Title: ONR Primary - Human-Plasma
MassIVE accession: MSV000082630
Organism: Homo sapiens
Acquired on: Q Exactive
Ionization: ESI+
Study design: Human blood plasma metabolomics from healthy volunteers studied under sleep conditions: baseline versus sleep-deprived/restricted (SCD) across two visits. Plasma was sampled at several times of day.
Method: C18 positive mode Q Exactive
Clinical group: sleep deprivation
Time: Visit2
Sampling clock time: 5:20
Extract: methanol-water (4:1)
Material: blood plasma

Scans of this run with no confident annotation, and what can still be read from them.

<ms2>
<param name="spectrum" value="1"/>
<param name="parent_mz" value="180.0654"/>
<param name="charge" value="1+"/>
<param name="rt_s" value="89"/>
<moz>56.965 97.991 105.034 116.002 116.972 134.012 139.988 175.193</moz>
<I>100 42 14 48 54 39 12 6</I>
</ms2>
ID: Likely calcium adduct ion: CaC3H14N3O3+.

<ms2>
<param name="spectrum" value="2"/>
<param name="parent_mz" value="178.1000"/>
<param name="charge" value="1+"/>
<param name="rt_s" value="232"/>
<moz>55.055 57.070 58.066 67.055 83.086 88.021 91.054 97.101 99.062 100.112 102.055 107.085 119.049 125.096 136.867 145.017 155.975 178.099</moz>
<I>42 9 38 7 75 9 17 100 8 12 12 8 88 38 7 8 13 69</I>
<ann>"C4H7+" "C4H9+" "C3H8N+" "C5H7+" "C6H11+ (loss of C2H6ClNO)" "" "" "C7H13+ (loss of CH4ClNO)" "" "C6H14N+ (loss of C2H3ClO)" "" "" "" "" "" "" "" "precursor"</ann>
</ms2>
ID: C8H17ClNO+; most likely C8H16ClNO as [M+H]+. No structure assigned. This scan alone may not settle the call.
Possible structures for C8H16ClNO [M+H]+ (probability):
  8-chlorooctanamide, NC(=O)CCCCCCCCl (24%)
  3-chlorooctanamide, CCCCCC(Cl)CC(N)=O (4%)
  something else (72%)

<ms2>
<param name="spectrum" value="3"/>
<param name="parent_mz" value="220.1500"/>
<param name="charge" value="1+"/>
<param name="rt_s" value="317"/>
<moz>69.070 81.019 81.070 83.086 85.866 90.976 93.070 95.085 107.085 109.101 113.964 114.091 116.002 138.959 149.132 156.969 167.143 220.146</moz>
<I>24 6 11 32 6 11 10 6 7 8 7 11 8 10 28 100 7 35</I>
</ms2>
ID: Small ions: 69.070 C5H9+. No confident formula. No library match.

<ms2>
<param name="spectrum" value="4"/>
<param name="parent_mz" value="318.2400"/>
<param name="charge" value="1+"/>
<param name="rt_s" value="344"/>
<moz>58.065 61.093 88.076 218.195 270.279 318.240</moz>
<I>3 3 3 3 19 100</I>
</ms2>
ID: Small ions: 88.076 C4H10NO+, 58.065 C3H8N+. No confident formula. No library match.

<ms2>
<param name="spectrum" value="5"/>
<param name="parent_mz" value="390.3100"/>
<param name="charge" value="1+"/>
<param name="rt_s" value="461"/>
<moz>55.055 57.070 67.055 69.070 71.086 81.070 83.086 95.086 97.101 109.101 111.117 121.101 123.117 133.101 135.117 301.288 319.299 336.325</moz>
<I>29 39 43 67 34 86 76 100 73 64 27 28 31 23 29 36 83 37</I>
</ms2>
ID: Small ions: 135.117 C10H15+, 133.101 C10H13+, 123.117 C9H15+, 121.101 C9H13+, 111.117 C8H15+, 109.101 C8H13+, 97.101 C7H13+, 95.086 C7H11+, 83.086 C6H11+, 81.070 C6H9+, 71.086 C5H11+, 69.070 C5H9+, 67.055 C5H7+, 57.070 C4H9+, 55.055 C4H7+. No confident formula. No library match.
